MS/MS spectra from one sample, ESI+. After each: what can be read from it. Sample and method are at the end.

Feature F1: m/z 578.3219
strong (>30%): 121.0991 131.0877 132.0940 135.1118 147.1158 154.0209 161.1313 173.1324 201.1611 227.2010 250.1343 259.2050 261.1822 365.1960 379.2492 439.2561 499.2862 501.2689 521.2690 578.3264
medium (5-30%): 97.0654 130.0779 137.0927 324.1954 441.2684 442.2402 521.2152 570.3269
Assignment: Low-mass fragments fit 173.1324 C13H17+, 161.1313 C12H17+, 147.1158 C11H15+, 135.1118 C5H15N2O2+, 97.0654 C6H9O+. Formula: undetermined. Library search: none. Observed at 5.5 min.

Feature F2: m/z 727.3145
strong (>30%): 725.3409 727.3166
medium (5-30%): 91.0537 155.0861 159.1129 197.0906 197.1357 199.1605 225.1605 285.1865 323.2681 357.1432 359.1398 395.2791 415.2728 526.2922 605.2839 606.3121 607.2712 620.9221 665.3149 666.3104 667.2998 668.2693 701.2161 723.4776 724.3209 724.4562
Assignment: Tentative composition C33H52NaO16+. A better scan would help confirm this. Observed at 5.4 min.

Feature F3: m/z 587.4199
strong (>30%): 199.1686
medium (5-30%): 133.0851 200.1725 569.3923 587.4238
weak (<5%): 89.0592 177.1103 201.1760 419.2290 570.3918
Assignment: Candidate ion formulas, none certain: C33H55N4O5+ (68% of fragment height). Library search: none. Observed at 5.6 min.

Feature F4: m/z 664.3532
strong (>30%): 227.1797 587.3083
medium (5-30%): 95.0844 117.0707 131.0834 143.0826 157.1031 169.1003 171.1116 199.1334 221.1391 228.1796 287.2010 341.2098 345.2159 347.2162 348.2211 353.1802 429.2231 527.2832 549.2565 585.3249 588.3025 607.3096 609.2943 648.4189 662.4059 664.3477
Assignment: Tentative composition C31H54NO14+. This ion alone may not settle the call. (p = 0.78). Observed at 5.7 min.
Peaks:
  95.0844 C7H11+
  169.1003 C13H13+
  199.1334 C11H19O3+
  221.1391 C10H21O5+
  227.1797 C17H23+
  287.2010 C19H27O2+
  341.2098 C22H29O3+
  353.1802 C15H29O9+
  527.2832 C27H43O10+
  585.3249 C30H49O11+ loss of CH5NO3
  587.3083 C29H47O12+ loss of C2H7NO2
  588.3025 C28H46NO12+ loss of C3H8O2
  609.2943 C27H47NO14+•
  664.3477 precursor

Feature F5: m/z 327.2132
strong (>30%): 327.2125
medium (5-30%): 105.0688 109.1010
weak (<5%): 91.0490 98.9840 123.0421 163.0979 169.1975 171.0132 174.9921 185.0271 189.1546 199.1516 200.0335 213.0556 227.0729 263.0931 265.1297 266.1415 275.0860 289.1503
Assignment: Ion formula C16H32NaO5+; adduct and structure open. This ion alone may not settle the call. Observed at 5.5 min.

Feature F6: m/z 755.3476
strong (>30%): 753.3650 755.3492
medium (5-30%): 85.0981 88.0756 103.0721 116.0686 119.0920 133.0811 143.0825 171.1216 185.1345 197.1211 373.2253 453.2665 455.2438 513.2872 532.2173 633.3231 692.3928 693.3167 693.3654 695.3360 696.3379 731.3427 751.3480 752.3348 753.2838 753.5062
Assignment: Tentative composition C35H56NaO16+. This ion alone may not settle the call. Observed at 5.7 min.

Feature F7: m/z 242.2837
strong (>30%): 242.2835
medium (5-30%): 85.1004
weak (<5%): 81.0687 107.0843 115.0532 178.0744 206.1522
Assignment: Ion formula C16H36N+; adduct and structure open. Observed at 5.5 min.

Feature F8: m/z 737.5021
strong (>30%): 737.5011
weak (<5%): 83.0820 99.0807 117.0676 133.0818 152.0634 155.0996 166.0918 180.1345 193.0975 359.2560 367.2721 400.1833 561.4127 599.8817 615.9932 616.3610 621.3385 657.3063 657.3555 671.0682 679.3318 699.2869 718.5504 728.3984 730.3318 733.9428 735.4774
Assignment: Ion formula C36H74NaO13+; adduct and structure open. This ion alone may not settle the call. Observed at 5.5 min.

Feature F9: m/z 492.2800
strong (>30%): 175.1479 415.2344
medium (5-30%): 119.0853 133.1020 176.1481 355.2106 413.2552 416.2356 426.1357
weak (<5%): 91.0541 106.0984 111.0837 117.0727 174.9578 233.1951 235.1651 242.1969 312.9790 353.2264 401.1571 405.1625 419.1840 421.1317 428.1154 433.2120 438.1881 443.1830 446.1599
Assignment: C23H42NO10+; most likely C23H38O10 as [M+NH4]+. No structure assigned. A better scan would help confirm this. (p = 0.87). Observed at 5.4 min.
Peaks:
  119.0853 C9H11+
  175.1479 C13H19+
  355.2106 C19H31O6+
  415.2344 C21H35O8+ loss of C2H7NO2

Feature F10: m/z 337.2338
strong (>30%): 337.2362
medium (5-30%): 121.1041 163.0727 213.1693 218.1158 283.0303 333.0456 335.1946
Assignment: Ion formula C18H34NaO4+; adduct and structure open. This ion alone may not settle the call. Observed at 5.5 min.

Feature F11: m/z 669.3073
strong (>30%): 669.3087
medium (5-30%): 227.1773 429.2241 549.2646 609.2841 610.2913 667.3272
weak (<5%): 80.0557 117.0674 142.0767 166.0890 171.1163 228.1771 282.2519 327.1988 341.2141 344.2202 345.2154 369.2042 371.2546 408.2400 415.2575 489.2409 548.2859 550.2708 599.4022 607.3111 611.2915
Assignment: Tentative composition C31H50NaO14+. (p = 0.71). Observed at 5.7 min.
Peaks:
  142.0767 C11H10+•
  171.1163 C13H15+
  327.1988 C14H31O8+
  369.2042 C21H30NaO4+
  371.2546 C22H36NaO3+
  429.2241 C23H34NaO6+
  549.2646 C27H42NaO10+
  550.2708 C27H43NaO10+•
  607.3111 C30H48NaO11+ loss of CH2O3
  609.2841 C29H46NaO12+ loss of C2H4O2
  610.2913 C29H47NaO12+•
  669.3087 precursor

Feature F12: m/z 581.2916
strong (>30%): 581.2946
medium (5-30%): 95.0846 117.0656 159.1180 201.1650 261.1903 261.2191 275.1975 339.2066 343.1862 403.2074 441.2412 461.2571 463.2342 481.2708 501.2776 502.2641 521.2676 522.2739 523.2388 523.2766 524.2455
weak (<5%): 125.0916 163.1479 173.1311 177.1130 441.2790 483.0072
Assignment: Tentative composition C28H46NaO11+. A better scan would help confirm this. Observed at 5.5 min.

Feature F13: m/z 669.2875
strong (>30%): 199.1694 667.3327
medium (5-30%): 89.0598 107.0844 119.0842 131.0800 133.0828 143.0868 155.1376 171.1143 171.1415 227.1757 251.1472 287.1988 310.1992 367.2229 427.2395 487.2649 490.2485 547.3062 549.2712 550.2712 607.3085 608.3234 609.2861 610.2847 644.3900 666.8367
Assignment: Tentative composition C34H46NaO12+. Observed at 5.7 min.

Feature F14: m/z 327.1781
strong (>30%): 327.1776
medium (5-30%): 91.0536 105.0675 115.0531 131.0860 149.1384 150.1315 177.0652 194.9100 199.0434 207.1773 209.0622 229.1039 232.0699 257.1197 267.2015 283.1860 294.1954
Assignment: Low-mass fragments fit 131.0860 C10H11+, 91.0536 C7H7+. Commonly read as 91.0536 (benzyl or tropylium), though other structures fit. Formula: undetermined. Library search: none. Observed at 5.4 min.

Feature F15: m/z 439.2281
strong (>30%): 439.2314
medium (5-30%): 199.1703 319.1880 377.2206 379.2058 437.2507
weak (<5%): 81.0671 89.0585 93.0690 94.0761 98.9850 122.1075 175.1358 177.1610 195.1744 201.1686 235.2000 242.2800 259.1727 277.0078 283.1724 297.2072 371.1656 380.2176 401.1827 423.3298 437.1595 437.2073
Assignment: Tentative composition C21H36NaO8+. A better scan would help confirm this. Observed at 5.7 min.

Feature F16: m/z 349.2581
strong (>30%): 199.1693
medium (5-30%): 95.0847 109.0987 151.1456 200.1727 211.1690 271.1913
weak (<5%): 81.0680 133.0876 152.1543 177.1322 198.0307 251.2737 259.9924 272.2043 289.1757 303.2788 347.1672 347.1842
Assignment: Low-mass fragments fit 95.0847 C7H11+. Candidate ion formulas, none certain: C18H37O6+ (33% of fragment height). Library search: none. Observed at 5.6 min.

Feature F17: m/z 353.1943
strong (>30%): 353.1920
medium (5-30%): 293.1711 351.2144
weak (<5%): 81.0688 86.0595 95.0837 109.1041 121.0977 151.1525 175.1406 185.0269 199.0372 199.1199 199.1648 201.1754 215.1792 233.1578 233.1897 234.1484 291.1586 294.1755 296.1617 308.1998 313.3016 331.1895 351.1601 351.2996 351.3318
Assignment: Tentative composition C17H30NaO6+. A better scan would help confirm this. Observed at 5.5 min.

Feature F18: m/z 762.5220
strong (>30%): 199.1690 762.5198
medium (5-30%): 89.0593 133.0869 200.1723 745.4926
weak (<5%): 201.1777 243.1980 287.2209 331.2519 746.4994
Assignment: [M+NH4]+ of C36H72O15, probably CCCCCCCCCC(=O)OCCOCCOCCOCCOCCOCCOCCOCCOCCOCCOCCOCCOCCO. (p = 0.72). Observed at 5.6 min.
Peaks:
  89.0593 C4H9O2+
  199.1690 C12H23O2+
  745.4926 C36H73O15+ loss of NH3
  762.5198 precursor
Possible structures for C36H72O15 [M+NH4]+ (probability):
  CCCCCCCCCC(=O)OCCOCCOCCOCCOCCOCCOCCOCCOCCOCCOCCOCCOCCO, p=72%
  other, p=28%

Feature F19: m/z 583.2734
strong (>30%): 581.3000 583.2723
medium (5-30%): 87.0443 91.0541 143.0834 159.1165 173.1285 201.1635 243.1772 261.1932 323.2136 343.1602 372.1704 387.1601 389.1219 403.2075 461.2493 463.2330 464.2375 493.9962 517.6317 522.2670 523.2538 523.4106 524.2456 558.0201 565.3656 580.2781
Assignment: Tentative composition C27H44NaO12+. A better scan would help confirm this. Observed at 5.4 min.

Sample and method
Source: Homo sapiens
Acquired on: maXis impact HD
Study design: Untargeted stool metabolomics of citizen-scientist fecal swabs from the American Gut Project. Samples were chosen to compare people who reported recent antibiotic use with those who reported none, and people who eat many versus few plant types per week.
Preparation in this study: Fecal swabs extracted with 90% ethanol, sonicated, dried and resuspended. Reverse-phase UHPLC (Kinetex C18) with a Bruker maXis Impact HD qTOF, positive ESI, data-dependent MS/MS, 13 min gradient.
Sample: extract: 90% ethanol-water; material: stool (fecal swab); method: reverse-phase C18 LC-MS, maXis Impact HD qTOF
Data set: American Gut Phase 1 - Metabolomics
